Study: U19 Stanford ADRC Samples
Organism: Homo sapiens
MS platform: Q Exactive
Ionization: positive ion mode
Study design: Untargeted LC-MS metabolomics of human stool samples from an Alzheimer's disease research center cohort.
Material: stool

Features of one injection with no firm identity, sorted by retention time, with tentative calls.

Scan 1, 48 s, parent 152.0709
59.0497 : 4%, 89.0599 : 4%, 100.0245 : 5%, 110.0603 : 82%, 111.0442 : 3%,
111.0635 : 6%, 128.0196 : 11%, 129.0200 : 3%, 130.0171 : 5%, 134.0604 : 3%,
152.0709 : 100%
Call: [M+H]+ of C8H9NO2; probably Acetaminophen, CC(=O)Nc1ccc(O)cc1 or a near isomer. Class: Phenols.
Structure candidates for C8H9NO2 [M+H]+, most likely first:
  Acetaminophen, CC(=O)Nc1ccc(O)cc1 (27%)
  none of these (73%)
Annotated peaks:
  59.0497 C3H7O+ (C5H3NO lost)
  110.0603 C6H8NO+ (C2H2O lost)
  134.0604 C8H8NO+ (H2O lost)
  152.0709 C8H10NO2+ precursor

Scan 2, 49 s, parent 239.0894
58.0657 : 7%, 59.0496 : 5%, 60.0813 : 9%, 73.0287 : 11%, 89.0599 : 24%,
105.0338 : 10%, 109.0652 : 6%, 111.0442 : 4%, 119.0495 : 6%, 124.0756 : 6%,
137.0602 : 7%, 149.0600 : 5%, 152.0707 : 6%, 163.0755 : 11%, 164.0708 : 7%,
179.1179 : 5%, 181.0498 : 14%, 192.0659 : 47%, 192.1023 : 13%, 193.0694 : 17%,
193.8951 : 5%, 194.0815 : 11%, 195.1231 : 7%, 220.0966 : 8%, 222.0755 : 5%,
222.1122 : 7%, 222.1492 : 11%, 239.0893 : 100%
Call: Tentative composition C10H16NaO5+. Another ion of the same compound would help confirm this.

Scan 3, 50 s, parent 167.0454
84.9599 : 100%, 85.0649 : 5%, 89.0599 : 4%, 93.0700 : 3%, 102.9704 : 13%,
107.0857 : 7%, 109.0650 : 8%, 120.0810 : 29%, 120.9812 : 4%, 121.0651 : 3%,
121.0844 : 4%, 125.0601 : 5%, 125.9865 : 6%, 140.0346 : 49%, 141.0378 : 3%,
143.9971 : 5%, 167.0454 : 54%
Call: C7H7N2O3+; most likely C7H6N2O3 as [M+H]+. No structure assigned. Much of the strong signal is not assigned to this ion.

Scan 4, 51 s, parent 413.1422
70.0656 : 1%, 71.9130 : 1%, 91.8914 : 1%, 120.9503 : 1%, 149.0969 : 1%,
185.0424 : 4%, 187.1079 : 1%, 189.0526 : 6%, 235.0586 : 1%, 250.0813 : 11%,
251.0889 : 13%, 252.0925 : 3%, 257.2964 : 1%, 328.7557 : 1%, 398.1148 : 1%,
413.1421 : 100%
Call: Tentatively COc1cc(CC(O)CO)cc(OC)c1OC1OC(CO)C(O)C(O)C1O or a related isomer (C17H26O10, [M+Na]+).
Structure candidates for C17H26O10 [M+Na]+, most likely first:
  COc1cc(CC(O)CO)cc(OC)c1OC1OC(CO)C(O)C(O)C1O (60%)
  none of these (40%)
Annotated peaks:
  149.0969 C10H13O+
  185.0424 C6H10NaO5+
  189.0526 C9H10NaO3+
  235.0586 C10H12NaO5+
  250.0813 C11H15NaO5+•
  251.0889 C11H16NaO5+
  413.1421 C17H26NaO10+ precursor

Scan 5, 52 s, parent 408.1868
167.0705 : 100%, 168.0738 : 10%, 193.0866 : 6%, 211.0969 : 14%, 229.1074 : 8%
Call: Tentatively COc1cc(CC(O)CO)cc(OC)c1OC1OC(CO)C(O)C(O)C1O or a related isomer (C17H26O10, [M+NH4]+).
Structure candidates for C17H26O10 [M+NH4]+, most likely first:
  COc1cc(CC(O)CO)cc(OC)c1OC1OC(CO)C(O)C(O)C1O (53%)
  Todatriol glucoside, COc1cc(CC(O)COC2OC(CO)C(O)C(O)C2O)cc(O)c1OC (10%)
  COc1cc(CC(O)COC2OC(CO)C(O)C(O)C2O)cc(OC)c1O (6%)
  none of these (31%)
Annotated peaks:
  167.0705 C9H11O3+
  193.0866 C11H13O3+
  211.0969 C11H15O4+
  229.1074 C11H17O5+

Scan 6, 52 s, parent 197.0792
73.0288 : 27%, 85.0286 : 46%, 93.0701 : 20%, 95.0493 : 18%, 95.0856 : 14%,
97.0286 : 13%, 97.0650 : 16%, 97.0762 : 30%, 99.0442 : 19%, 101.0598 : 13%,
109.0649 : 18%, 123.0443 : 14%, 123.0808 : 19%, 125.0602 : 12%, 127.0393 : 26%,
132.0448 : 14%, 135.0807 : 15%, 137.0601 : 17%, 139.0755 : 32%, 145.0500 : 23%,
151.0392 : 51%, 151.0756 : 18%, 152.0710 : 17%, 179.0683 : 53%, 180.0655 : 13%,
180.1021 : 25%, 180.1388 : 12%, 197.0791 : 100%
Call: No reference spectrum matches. No confident formula. Losses from the precursor: H2O to 179.0683. Small ions: 152.0710 C8H10NO2+, 151.0756 C9H11O2+, 145.0500 C6H9O4+, 135.0807 C9H11O+, 127.0393 C6H7O3+, 125.0602 C7H9O2+, 123.0443 C7H7O2+, 109.0649 C7H9O+, 101.0598 C5H9O2+, 99.0442 C5H7O2+, 97.0650 C6H9O+, 97.0286 C5H5O2+, 95.0856 C7H11+, 95.0493 C6H7O+, 93.0701 C7H9+, 85.0286 C4H5O2+, 73.0288 C3H5O2+.

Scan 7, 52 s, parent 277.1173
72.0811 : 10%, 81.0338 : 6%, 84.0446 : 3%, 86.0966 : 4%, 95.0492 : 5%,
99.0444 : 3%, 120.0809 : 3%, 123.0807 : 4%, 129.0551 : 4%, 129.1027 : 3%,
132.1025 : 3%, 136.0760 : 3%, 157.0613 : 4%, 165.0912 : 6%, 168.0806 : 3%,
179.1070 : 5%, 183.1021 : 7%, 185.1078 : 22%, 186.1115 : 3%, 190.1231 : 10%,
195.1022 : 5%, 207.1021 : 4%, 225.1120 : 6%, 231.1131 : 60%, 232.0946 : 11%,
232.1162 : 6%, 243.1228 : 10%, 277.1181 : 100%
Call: Tentative composition C14H17N2O4+.
Annotated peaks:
  72.0811 C4H10N+
  81.0338 C5H5O+
  84.0446 C4H6NO+
  86.0966 C5H12N+
  95.0492 C6H7O+
  99.0444 C5H7O2+
  120.0809 C8H10N+
  123.0807 C8H11O+
  129.0551 C6H9O3+
  129.1027 C6H13N2O+
  136.0760 C8H10NO+
  157.0613 C6H9N2O3+
  165.0912 C10H13O2+
  168.0806 C12H10N+
  179.1070 C11H15O2+ (C3H2N2O2 lost)
  183.1021 C10H15O3+ (C4H2N2O lost)
  185.1078 C12H13N2+ (C2H4O4 lost)
  190.1231 C12H16NO+ (C2HNO3 lost)
  195.1022 C11H15O3+ (C3H2N2O lost)
  207.1021 C12H15O3+ (C2H2N2O lost)
  231.1131 C13H15N2O2+ (CH2O2 lost)
  277.1181 C14H17N2O4+ precursor

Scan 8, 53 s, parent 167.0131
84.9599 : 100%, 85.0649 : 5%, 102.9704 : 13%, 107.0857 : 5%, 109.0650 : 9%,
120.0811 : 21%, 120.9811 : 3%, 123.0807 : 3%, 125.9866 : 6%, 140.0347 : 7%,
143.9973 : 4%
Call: Probably not a sample metabolite as such: calcium adduct ion, CaC5H7N2O2+.

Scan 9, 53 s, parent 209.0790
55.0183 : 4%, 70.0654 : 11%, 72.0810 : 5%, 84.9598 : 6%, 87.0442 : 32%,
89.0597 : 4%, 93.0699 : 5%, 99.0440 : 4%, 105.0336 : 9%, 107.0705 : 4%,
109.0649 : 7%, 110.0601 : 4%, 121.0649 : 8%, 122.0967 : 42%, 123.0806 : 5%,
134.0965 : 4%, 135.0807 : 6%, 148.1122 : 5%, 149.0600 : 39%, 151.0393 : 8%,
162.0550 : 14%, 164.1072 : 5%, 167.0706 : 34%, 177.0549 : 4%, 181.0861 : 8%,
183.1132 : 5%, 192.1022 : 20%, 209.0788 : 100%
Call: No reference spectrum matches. No confident formula. Small ions: 123.0806 C8H11O+, 121.0649 C8H9O+, 109.0649 C7H9O+, 107.0705 C4H11O3+, 99.0440 C5H7O2+, 93.0699 C7H9+, 89.0597 C4H9O2+, 87.0442 C4H7O2+, 72.0810 C4H10N+, 70.0654 C4H8N+, 55.0183 C3H3O+. Possible markers: 70.0654 (proline immonium).

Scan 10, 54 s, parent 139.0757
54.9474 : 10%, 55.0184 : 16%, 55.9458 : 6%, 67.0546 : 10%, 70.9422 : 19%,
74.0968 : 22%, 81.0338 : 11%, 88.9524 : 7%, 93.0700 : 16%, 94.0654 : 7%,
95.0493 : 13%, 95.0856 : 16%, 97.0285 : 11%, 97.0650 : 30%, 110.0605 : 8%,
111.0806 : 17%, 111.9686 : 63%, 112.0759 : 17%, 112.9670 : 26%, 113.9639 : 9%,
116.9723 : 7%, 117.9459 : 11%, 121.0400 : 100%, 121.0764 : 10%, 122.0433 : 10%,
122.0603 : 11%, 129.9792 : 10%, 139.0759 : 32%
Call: Ion formula C8H11O2+; adduct and structure open. A better scan would help confirm this.

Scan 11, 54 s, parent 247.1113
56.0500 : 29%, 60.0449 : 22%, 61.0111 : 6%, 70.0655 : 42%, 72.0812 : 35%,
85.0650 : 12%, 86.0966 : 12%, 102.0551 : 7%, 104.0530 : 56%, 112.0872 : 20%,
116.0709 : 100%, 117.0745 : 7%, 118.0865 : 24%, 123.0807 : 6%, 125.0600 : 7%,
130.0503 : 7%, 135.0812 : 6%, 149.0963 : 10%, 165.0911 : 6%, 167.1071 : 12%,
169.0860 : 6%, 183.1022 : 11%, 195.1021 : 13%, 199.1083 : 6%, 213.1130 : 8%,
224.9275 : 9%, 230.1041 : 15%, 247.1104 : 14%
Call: [M+H]+ of C10H18N2O3S; probably Methionylproline, CSCCC(N)C(=O)N1CCCC1C(=O)O or a near isomer. Class: Carboxylic acids and derivatives.
Structure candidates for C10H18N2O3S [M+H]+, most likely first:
  Methionylproline, CSCCC(N)C(=O)N1CCCC1C(=O)O (72%)
  none of these (28%)
Annotated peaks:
  56.0500 C3H6N+
  60.0449 C2H6NO+
  61.0111 C2H5S+
  70.0655 C4H8N+
  72.0812 C4H10N+
  85.0650 C5H9O+
  86.0966 C5H12N+
  102.0551 C4H8NO2+
  104.0530 C4H10NS+
  116.0709 C5H10NO2+
  118.0865 C5H12NO2+
  123.0807 C8H11O+
  125.0600 C7H9O2+
  130.0503 C5H8NO3+
  135.0812 C9H11O+
  149.0963 C10H13O+ (H6N2O2S lost)
  165.0911 C10H13O2+ (H6N2OS lost)
  167.1071 C10H15O2+ (H4N2OS lost)
  169.0860 C9H13O3+ (CH6N2S lost)
  183.1022 C10H15O3+ (H4N2S lost)
  199.1083 C9H15N2O3+ (CH4S lost)
  247.1104 C10H19N2O3S+ precursor

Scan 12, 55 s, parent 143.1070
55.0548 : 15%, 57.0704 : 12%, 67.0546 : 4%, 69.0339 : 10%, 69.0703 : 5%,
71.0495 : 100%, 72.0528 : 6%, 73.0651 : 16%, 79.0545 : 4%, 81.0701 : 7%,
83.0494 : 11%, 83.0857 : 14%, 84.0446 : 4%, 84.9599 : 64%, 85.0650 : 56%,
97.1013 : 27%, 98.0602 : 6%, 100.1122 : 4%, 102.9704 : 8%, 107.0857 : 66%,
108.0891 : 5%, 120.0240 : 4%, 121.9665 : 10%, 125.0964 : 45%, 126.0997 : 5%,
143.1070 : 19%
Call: C8H15O2+; most likely C8H14O2 as [M+H]+. No structure assigned.
Annotated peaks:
  55.0548 C4H7+ (C4H8O2 lost)
  57.0704 C4H9+ (C4H6O2 lost)
  67.0546 C5H7+ (C3H8O2 lost)
  69.0339 C4H5O+ (C4H10O lost)
  69.0703 C5H9+ (C3H6O2 lost)
  71.0495 C4H7O+ (C4H8O lost)
  73.0651 C4H9O+ (C4H6O lost)
  79.0545 C6H7+ (C2H8O2 lost)
  81.0701 C6H9+ (C2H6O2 lost)
  83.0494 C5H7O+ (C3H8O lost)
  83.0857 C6H11+ (C2H4O2 lost)
  85.0650 C5H9O+ (C3H6O lost)
  97.1013 C7H13+ (CH2O2 lost)
  107.0857 C8H11+ (2 H2O lost)
  125.0964 C8H13O+ (H2O lost)
  143.1070 C8H15O2+ precursor

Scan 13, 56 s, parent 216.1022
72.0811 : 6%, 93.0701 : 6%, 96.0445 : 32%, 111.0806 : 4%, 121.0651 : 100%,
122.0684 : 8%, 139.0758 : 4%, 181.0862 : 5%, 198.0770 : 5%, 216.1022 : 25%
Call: Tentative composition C13H14NO2+.
Annotated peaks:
  93.0701 C7H9+
  96.0445 C5H6NO+
  111.0806 C7H11O+
  121.0651 C8H9O+ (C5H5NO lost)
  216.1022 C13H14NO2+ precursor

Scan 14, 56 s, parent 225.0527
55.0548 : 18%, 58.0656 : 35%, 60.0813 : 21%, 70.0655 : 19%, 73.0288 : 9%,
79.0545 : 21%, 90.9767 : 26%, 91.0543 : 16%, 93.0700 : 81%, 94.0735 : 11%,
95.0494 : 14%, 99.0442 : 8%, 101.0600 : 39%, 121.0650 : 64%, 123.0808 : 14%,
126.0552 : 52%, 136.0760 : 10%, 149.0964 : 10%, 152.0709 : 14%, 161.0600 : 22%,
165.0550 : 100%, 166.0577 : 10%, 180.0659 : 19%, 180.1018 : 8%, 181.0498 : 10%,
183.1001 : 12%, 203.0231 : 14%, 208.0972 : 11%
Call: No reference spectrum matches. No confident formula. Small ions: 136.0760 C8H10NO+, 126.0552 C6H8NO2+, 121.0650 C8H9O+, 101.0600 C5H9O2+, 99.0442 C5H7O2+, 95.0494 C6H7O+, 91.0543 C7H7+, 79.0545 C6H7+, 73.0288 C3H5O2+, 70.0655 C4H8N+, 60.0813 C3H10N+, 58.0656 C3H8N+, 55.0548 C4H7+. Possible markers: 91.0543 (benzyl or tropylium), 70.0655 (proline immonium).

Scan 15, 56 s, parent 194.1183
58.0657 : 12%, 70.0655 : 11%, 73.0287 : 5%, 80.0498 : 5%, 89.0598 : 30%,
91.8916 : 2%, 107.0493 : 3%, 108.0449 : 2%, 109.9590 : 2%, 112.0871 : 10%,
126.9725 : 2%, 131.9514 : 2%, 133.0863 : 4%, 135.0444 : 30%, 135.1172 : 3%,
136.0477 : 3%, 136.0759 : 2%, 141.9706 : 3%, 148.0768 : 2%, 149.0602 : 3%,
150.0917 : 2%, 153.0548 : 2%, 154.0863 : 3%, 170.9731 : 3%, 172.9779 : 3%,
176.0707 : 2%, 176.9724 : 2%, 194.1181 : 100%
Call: Tentative composition C11H16NO2+.
Annotated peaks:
  58.0657 C3H8N+
  70.0655 C4H8N+
  73.0287 C3H5O2+
  80.0498 C5H6N+
  107.0493 C7H7O+ (C4H9NO lost)
  108.0449 C6H6NO+ (C5H10O lost)
  135.0444 C8H7O2+ (C3H9N lost)
  135.1172 C10H15+ (CHNO2 lost)
  136.0759 C8H10NO+ (C3H6O lost)
  148.0768 C9H10NO+ (C2H6O lost)
  149.0602 C9H9O2+ (C2H7N lost)
  150.0917 C9H12NO+ (C2H4O lost)
  154.0863 C8H12NO2+ (C3H4 lost)
  194.1181 C11H16NO2+ precursor

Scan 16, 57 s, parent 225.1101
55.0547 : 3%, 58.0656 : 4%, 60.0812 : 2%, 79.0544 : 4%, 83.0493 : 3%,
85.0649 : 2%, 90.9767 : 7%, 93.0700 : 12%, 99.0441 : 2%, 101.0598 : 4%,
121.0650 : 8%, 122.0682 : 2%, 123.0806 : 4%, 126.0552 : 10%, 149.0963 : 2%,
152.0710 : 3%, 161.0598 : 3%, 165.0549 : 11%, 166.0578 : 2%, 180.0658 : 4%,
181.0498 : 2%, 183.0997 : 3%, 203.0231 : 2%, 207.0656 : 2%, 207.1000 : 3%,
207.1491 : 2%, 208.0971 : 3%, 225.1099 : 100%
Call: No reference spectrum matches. No confident formula. Losses from the precursor: H2O to 207.1000, C2H2O to 183.0997. Small ions: 152.0710 C8H10NO2+, 101.0598 C5H9O2+, 99.0441 C5H7O2+, 85.0649 C5H9O+, 83.0493 C5H7O+, 60.0812 C3H10N+, 58.0656 C3H8N+, 55.0547 C4H7+.

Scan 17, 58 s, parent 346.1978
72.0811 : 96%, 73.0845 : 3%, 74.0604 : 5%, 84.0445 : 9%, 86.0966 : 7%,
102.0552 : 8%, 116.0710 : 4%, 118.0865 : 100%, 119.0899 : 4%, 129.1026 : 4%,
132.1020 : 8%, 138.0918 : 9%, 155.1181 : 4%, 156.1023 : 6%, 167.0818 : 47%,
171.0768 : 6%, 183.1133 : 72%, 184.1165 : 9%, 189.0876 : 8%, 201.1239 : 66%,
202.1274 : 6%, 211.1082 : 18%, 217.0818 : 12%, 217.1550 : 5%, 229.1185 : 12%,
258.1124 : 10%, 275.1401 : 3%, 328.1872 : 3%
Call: Tentatively Glu-Val-Val, CC(C)C(NC(=O)C(NC(=O)C(N)CCC(=O)O)C(C)C)C(=O)O or a related isomer (C15H27N3O6, [M+H]+). Class: Polypeptides.
Structure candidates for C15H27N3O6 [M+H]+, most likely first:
  Glu-Val-Val, CC(C)C(NC(=O)C(NC(=O)C(N)CCC(=O)O)C(C)C)C(=O)O (60%)
  none of these (40%)
Annotated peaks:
  72.0811 C4H10N+
  74.0604 C3H8NO+
  84.0445 C4H6NO+
  86.0966 C5H12N+
  102.0552 C4H8NO2+
  118.0865 C5H12NO2+
  132.1020 C6H14NO2+
  138.0918 C8H12NO+
  156.1023 C8H14NO2+
  167.0818 C8H11N2O2+
  171.0768 C7H11N2O3+
  183.1133 C9H15N2O2+
  189.0876 C7H13N2O4+
  201.1239 C9H17N2O3+
  211.1082 C10H15N2O3+
  217.0818 C8H13N2O5+
  217.1550 C10H21N2O3+
  229.1185 C10H17N2O4+

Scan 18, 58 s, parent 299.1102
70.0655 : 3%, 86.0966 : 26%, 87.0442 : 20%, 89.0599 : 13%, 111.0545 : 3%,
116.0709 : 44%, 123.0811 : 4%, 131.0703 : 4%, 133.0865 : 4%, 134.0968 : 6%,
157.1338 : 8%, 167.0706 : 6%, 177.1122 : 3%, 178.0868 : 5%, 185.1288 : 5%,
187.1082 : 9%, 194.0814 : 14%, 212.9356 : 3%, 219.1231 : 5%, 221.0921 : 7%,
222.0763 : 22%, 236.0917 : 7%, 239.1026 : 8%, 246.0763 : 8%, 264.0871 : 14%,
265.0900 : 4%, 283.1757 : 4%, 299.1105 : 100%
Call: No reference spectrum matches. No confident formula. Small ions: 134.0968 C9H12N+, 133.0865 C6H13O3+, 131.0703 C6H11O3+, 123.0811 C8H11O+, 116.0709 C5H10NO2+, 89.0599 C4H9O2+, 87.0442 C4H7O2+, 86.0966 C5H12N+, 70.0655 C4H8N+. Possible markers: 89.0599 (polyethylene glycol unit), 86.0966 (leucine or isoleucine immonium).

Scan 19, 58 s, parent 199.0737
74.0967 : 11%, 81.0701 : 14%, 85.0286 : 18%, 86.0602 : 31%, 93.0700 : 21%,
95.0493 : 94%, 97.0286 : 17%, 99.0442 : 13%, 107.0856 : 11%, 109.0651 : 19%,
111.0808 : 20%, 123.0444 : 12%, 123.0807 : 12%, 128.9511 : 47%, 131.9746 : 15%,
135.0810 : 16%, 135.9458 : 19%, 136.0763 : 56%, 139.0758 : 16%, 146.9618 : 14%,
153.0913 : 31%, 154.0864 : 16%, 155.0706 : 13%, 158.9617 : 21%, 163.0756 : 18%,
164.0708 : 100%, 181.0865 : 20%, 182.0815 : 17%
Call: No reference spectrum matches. No confident formula. Small ions: 136.0763 C8H10NO+, 135.0810 C9H11O+, 123.0807 C8H11O+, 123.0444 C7H7O2+, 111.0808 C7H11O+, 109.0651 C7H9O+, 107.0856 C8H11+, 99.0442 C5H7O2+, 97.0286 C5H5O2+, 95.0493 C6H7O+, 93.0700 C7H9+, 85.0286 C4H5O2+, 81.0701 C6H9+, 74.0967 C4H12N+. Possible markers: 136.0763 (tyrosine immonium).
